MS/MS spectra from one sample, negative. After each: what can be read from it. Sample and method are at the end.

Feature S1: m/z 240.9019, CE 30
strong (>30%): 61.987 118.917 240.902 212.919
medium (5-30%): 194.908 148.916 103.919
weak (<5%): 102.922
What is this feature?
Likely inorganic or metal-containing ion. Observed at 11.4 min.

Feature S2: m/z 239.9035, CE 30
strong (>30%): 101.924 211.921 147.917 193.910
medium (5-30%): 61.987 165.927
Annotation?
Likely inorganic or metal-containing ion. Observed at 11.4 min.

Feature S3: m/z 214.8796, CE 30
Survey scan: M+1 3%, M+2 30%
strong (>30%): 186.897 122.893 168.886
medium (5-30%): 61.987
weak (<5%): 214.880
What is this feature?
Likely inorganic or metal-containing ion. Observed at 11.4 min.

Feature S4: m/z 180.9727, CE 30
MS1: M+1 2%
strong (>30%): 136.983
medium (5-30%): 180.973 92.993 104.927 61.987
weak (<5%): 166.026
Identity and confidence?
Likely inorganic or metal-containing ion. Observed at 11.4 min.

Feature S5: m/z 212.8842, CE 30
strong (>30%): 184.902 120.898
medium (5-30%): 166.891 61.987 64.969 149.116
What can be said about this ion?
Likely inorganic or metal-containing ion. Observed at 11.4 min.

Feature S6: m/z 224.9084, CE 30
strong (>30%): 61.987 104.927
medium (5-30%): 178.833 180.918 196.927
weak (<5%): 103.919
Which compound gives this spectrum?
Likely inorganic or metal-containing ion. The spectrum may be mixed. Observed at 11.4 min.

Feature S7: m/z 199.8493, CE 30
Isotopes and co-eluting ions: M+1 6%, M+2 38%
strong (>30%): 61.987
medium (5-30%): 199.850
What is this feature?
Likely inorganic or metal-containing ion. A better scan would help confirm this. Observed at 11.4 min.

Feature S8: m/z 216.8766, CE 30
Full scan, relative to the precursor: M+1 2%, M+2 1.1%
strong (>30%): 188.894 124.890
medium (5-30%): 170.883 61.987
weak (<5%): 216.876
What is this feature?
Likely inorganic or metal-containing ion. Observed at 11.4 min.

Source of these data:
Source: Arabidopsis thaliana
Acquired on: Thermo Q Exactive HF hybrid Orbitrap
Method: HILIC amide, negative mode
Material: plant tissue
Data set: Arabidopsis Nit1 knockout metabolomics
Accession: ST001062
